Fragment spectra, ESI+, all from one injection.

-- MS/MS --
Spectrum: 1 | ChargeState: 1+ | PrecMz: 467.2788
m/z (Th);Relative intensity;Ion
133.101;100;C10H13+
105.070;22;C8H9+
91.055;14;C7H7+
220.071;9;
147.080;6;C10H11O+
69.034;4;C4H5O+
69.070;4;C5H9+
81.034;3;
149.095;3;
251.791;2;
213.127;2;
143.085;2;
91.867;2;
163.874;2;
56.988;2;
Annotation: Best ion formula, uncertain: C29H39O5+. RT 6.3 min.
Structure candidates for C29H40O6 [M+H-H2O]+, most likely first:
  CCCc1ccc(C2OC(C(O)CO)C3OC(c4ccc(CCC)cc4)OC(CCC)C3O2)cc1, p=0.23
  none of these, p=0.77

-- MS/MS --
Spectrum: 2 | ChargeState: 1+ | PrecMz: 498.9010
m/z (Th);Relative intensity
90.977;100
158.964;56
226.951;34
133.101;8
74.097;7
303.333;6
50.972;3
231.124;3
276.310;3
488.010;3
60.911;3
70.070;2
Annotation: Likely salt cluster ion: C7H3O10F6Na6+. RT 6.2 min.

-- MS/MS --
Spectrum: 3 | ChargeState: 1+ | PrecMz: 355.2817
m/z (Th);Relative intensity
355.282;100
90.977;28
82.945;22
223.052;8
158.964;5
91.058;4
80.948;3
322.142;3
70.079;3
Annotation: Best ion formula, uncertain: C19H40NaO4+. Another ion of the same compound would help confirm this. RT 6.3 min.

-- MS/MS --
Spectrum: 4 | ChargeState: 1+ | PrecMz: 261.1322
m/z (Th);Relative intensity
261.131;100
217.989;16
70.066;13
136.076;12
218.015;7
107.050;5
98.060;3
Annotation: Fragments with one fitting formula: 136.076 C8H10NO+, 107.050 C7H7O+, 98.060 C5H8NO+, 70.066 C4H8N+. Often a marker: 136.076 (tyrosine immonium), 70.066 (proline immonium); isomers are possible. RT 6.3 min.

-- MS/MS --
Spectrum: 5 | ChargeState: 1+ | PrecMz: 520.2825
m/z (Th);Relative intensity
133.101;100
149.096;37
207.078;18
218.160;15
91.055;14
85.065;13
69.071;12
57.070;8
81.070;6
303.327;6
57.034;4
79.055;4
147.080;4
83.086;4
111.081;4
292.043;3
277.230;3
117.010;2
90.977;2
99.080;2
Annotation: Fragments with one fitting formula: 149.096 C10H13O+, 133.101 C10H13+, 91.055 C7H7+, 85.065 C5H9O+, 81.070 C6H9+, 57.070 C4H9+. Formula candidates: C28H43NO6P+, score 0.30. RT 6.2 min.

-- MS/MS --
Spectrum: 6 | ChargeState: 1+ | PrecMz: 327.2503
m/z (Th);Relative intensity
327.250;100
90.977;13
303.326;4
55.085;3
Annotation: Composition C17H36NaO4+; not identified further. Another ion of the same compound would help confirm this. RT 6.3 min.

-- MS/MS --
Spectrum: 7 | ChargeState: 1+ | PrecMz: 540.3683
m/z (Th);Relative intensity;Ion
74.097;100;C4H12N+
133.101;19;C10H13+
57.071;12;C4H9+
89.060;7;
319.189;5;
217.852;5;
69.070;3;
69.034;3;
133.086;3;
85.065;2;
Annotation: Best ion formula, uncertain: C33H50NO5+. This spectrum alone may not be enough to confirm it. RT 6.2 min.
Structure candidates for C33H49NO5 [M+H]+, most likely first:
  Phe-DCA, CC(CCC(=O)NC(Cc1ccccc1)C(=O)O)C1CCC2C3CCC4CC(O)CCC4(C)C3CC(O)C12C, p=0.14
  none of these, p=0.86

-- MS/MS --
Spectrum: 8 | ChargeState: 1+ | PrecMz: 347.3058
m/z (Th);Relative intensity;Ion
347.305;100;C22H39N2O+ precursor
81.045;12;C4H5N2+
137.071;11;C7H9N2O+
224.876;5;
166.103;3;
147.811;3;
Annotation: Best ion formula, uncertain: C22H39N2O+. RT 6.3 min.

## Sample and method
Species: Escherichia coli
Mass spectrometer: Q Exactive HF
Preparation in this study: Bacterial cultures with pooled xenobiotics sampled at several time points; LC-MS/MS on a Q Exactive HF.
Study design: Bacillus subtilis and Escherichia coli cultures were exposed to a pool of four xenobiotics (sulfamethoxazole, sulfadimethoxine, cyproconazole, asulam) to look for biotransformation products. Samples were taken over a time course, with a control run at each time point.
Time: time point 6
Method: Q Exactive HF
Study: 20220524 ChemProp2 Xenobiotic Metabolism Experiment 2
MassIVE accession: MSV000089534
